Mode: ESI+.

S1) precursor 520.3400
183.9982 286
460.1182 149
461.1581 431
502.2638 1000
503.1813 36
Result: Composition C26H51NO7P+; not identified further. This scan alone may not settle the call. Some main peaks are unassigned, so the spectrum may be mixed. Observed at 7.3 min.

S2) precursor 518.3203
104.1067 89 <C5H14NO+>
146.9816 902 <C2H5NaO4P+>
313.2733 596 <C19H37O3+>
335.2560 27
459.2476 1000 <C21H41NaO7P+ (C3H9N lost)>
518.3217 216 <C24H50NNaO7P+ (precursor)>
Result: A weak lead: LPC 16:0, C24H50NO7P, [M+Na]+. Observed at 7.4 min.

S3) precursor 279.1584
95.0853 30
109.1010 25
149.0232 1000 <C8H5O3+>
Result: [M+H]+ of C16H22O4; a weak lead is Dibutyl phthalate, CCCCOC(=O)c1ccccc1C(=O)OCCCC or something close to it. Observed at 7.5 min.
Possible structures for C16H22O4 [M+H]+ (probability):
- Dibutyl phthalate, CCCCOC(=O)c1ccccc1C(=O)OCCCC: 52%
- Diisobutyl phthalate, CC(C)COC(=O)c1ccccc1C(=O)OCC(C)C: 7%
- MEHP, CCCCC(CC)COC(=O)c1ccccc1C(=O)O: 5%
- none of these: 36%

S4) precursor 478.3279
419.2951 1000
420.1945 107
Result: Composition C24H49NO6P+; not identified further. This scan alone may not settle the call. Observed at 7.5 min.

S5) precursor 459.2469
146.9817 230 <C2H5NaO4P+>
313.2735 176 <C19H37O3+>
335.2545 5
415.2213 28 <C19H37NaO6P+ (C2H4O lost)>
459.2479 1000 <C21H41NaO7P+ (precursor)>
Result: [M+Na]+ of C21H41O7P; a weak lead is C=COP(=O)(O)OCC(O)COC(=O)CCCCCCCCCCCCCCC or something close to it. Observed at 7.6 min.
Possible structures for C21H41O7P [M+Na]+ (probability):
- C=COP(=O)(O)OCC(O)COC(=O)CCCCCCCCCCCCCCC: 25%
- CCCCCCCCCCCCCCCC(=O)OCC(O)COP1(=O)OCCO1 (in silico): 10%
- none of these: 65%

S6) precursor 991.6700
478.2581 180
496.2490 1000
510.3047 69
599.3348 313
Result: Composition C48H101N2O14P2+; not identified further. This scan alone may not settle the call. Observed at 7.6 min.

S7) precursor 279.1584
95.0853 66 <C7H11+>
109.1010 35
123.1163 31
137.1326 31
149.0232 1000 <C8H5O3+>
Result: [M+H]+ of C16H22O4; a weak lead is Dibutyl phthalate, CCCCOC(=O)c1ccccc1C(=O)OCCCC or something close to it. Observed at 7.7 min.
Possible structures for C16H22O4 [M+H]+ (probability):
- Dibutyl phthalate, CCCCOC(=O)c1ccccc1C(=O)OCCCC: 52%
- Diisobutyl phthalate, CC(C)COC(=O)c1ccccc1C(=O)OCC(C)C: 7%
- MEHP, CCCCC(CC)COC(=O)c1ccccc1C(=O)O: 5%
- none of these: 36%

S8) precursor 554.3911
104.1067 415 <C5H14NO+>
105.1099 116
135.9389 24
146.9820 48
147.0708 26
158.0839 25
164.1796 27
171.0396 28
184.0729 77 <C5H15NO4P+>
255.2312 327 <C16H31O2+>
324.9329 32
494.3138 285
495.3181 1000 <C23H48N2O7P+ (C3H9N lost)>
Result: Best ion formula, uncertain: C26H57N3O7P+. This scan alone may not settle the call. Observed at 7.7 min.

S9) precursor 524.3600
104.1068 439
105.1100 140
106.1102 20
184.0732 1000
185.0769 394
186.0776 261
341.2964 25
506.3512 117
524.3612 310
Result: Best ion formula, uncertain: C26H53NO7P+. What was isolated is the M+2 isotope of that ion. Observed at 7.8 min.

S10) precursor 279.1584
95.0852 72 <C7H11+>
109.1010 36
123.1169 36
137.1320 36
149.0232 1000 <C8H5O3+>
209.1550 24
261.2216 36
Result: [M+H]+ of C16H22O4; a weak lead is Dibutyl phthalate, CCCCOC(=O)c1ccccc1C(=O)OCCCC or something close to it. Observed at 7.8 min.
Possible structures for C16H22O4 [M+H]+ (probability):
- Dibutyl phthalate, CCCCOC(=O)c1ccccc1C(=O)OCCCC: 51%
- Diisobutyl phthalate, CC(C)COC(=O)c1ccccc1C(=O)OCC(C)C: 7%
- MEHP, CCCCC(CC)COC(=O)c1ccccc1C(=O)O: 5%
- none of these: 37%

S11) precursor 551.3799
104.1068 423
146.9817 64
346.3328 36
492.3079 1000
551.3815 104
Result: Neutral losses: C3H9N to 492.3079. Low-mass fragments fit 104.1068 C5H14NO+. Observed at 7.9 min.

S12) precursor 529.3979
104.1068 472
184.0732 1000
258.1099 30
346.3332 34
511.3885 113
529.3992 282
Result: Neutral losses: H2O to 511.3885. Ranked ion formulas (unconfirmed): C32H53N2O4+ 0.82; C25H58N2O7P+ 0.16. The first would be C32H52N2O4 as [M+H]+. If C32H53N2O4+: assigned ions: 511.3885 C32H51N2O3+, 104.1068 C5H14NO+. Observed at 7.9 min.

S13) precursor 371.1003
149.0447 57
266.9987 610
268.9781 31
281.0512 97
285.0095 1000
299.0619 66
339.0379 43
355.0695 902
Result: Likely siloxane background ion. This scan alone may not settle the call. Observed at 7.9 min.

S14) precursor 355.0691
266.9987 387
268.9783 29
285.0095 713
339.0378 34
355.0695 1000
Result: Likely siloxane background ion. Observed at 8.0 min.

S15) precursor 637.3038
337.0236 53 <C11H15O8P2+>
393.0863 156 <C15H23O8P2+>
469.1175 36
525.1800 340 <C25H35O8P2+>
581.2427 1000 <C29H43O8P2+ (C4H8 lost)>
637.3055 145 <C33H51O8P2+ (precursor)>
Result: Best ion formula, uncertain: C33H51O8P2+. Another ion of the same compound would help confirm this. Observed at 8.0 min.

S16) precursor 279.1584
95.0852 104 <C7H11+>
109.1011 81 <C8H13+>
123.1169 67 <C9H15+>
135.1172 33
137.1323 68 <C10H17+>
149.0231 1000 <C8H5O3+>
173.1321 40
209.1535 21
261.2217 50
Result: [M+H]+ of C16H22O4; a weak lead is Dibutyl phthalate, CCCCOC(=O)c1ccccc1C(=O)OCCCC or something close to it. Observed at 8.0 min.
Possible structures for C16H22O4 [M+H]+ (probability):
- Dibutyl phthalate, CCCCOC(=O)c1ccccc1C(=O)OCCCC: 50%
- Diisobutyl phthalate, CC(C)COC(=O)c1ccccc1C(=O)OCC(C)C: 7%
- MEHP, CCCCC(CC)COC(=O)c1ccccc1C(=O)O: 5%
- none of these: 38%

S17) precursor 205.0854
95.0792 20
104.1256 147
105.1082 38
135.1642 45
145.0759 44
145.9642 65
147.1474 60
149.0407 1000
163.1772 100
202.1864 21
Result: Best ion formula, uncertain: C12H13O3+. This scan alone may not settle the call. Some main peaks are unassigned, so the spectrum may be mixed. Observed at 8.1 min.

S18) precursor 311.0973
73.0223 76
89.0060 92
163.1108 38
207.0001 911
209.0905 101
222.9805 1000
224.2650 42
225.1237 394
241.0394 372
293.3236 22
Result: Likely siloxane background ion. This scan alone may not settle the call. Observed at 8.2 min.

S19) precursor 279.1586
95.0853 83 <C7H11+>
109.1007 39
123.1173 48 <C9H15+>
135.1172 30
137.1327 51 <C10H17+>
149.0232 1000 <C8H5O3+>
173.1327 29
177.1274 21
195.1362 23
Result: C16H23O4+; most likely C16H22O4 as [M+H]+. No structure assigned. Observed at 8.3 min.
Possible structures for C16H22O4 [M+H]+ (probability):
- Dibutyl phthalate, CCCCOC(=O)c1ccccc1C(=O)OCCCC: 30%
- Diisobutyl phthalate, CC(C)COC(=O)c1ccccc1C(=O)OCC(C)C: 10%
- MEHP, CCCCC(CC)COC(=O)c1ccccc1C(=O)O: 4%
- none of these: 56%

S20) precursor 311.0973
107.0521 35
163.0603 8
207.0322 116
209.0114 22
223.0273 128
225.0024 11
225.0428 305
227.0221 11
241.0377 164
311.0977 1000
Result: Likely siloxane background ion. Observed at 8.3 min.

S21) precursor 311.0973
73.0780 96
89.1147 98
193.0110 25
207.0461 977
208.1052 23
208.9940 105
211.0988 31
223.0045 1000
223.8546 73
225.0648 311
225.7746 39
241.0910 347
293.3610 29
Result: Likely siloxane background ion. This scan alone may not settle the call. Observed at 8.4 min.

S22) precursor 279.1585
95.0852 74 <C7H11+>
109.1012 29
123.1166 59 <C9H15+>
137.1324 50 <C10H17+>
149.0231 1000 <C8H5O3+>
209.1538 25
261.2223 33
Result: [M+H]+ of C16H22O4; a weak lead is Dibutyl phthalate, CCCCOC(=O)c1ccccc1C(=O)OCCCC or something close to it. Likely class: Benzene and substituted derivatives. Observed at 8.4 min.
Possible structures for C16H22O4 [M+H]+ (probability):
- Dibutyl phthalate, CCCCOC(=O)c1ccccc1C(=O)OCCCC: 51%
- Diisobutyl phthalate, CC(C)COC(=O)c1ccccc1C(=O)OCC(C)C: 7%
- MEHP, CCCCC(CC)COC(=O)c1ccccc1C(=O)O: 5%
- none of these: 37%

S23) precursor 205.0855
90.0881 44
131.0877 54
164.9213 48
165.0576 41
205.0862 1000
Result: Best ion formula, uncertain: C12H13O3+. This scan alone may not settle the call. Observed at 8.4 min.

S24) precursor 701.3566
189.0314 182 <C7H10O4P+>
241.0629 245 <C11H14O4P+>
245.0939 428 <C11H18O4P+>
301.1566 35
345.1464 21
401.2091 1000 <C20H34O6P+>
Result: Best ion formula, uncertain: C35H59O10P2+. Observed at 8.5 min.

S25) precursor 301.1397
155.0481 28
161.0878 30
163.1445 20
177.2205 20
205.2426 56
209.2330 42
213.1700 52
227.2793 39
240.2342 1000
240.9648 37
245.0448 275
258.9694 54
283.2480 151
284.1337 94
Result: Composition C16H22NaO4+; not identified further. Another ion of the same compound would help confirm this. Observed at 8.5 min.

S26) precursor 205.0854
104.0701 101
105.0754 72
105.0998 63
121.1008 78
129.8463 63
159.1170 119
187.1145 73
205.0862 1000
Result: Best ion formula, uncertain: C12H13O3+. This scan alone may not settle the call. Observed at 8.6 min.

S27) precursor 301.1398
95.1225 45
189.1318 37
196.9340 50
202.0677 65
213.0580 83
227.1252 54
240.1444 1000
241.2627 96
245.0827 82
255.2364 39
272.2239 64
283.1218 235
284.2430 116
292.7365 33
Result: Composition C16H22NaO4+; not identified further. Another ion of the same compound would help confirm this. Observed at 8.7 min.

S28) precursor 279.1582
95.0851 68 <C7H11+>
109.1008 44 <C8H13+>
123.1166 44 <C9H15+>
137.1322 49 <C10H17+>
149.0231 1000 <C8H5O3+>
209.1544 23
261.2202 42
279.1570 38 <C16H23O4+ (precursor)>
Result: C16H23O4+; most likely C16H22O4 as [M+H]+. No structure assigned. Likely class: Benzene and substituted derivatives. Observed at 8.7 min.
Possible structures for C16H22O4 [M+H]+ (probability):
- Dibutyl phthalate, CCCCOC(=O)c1ccccc1C(=O)OCCCC: 30%
- Diisobutyl phthalate, CC(C)COC(=O)c1ccccc1C(=O)OCC(C)C: 10%
- MEHP, CCCCC(CC)COC(=O)c1ccccc1C(=O)O: 4%
- none of these: 56%

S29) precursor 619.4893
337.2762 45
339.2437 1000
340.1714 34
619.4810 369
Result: Best ion formula, uncertain: C36H68NaO6+. This scan alone may not settle the call. Some main peaks are unassigned, so the spectrum may be mixed. Observed at 8.7 min.

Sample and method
Source: Homo sapiens
Mass spectrometer: LTQ Velos ETD
Material: blood plasma
Clinical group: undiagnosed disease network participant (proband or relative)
Method: LC-MS/MS lipidomics, positive mode
Study: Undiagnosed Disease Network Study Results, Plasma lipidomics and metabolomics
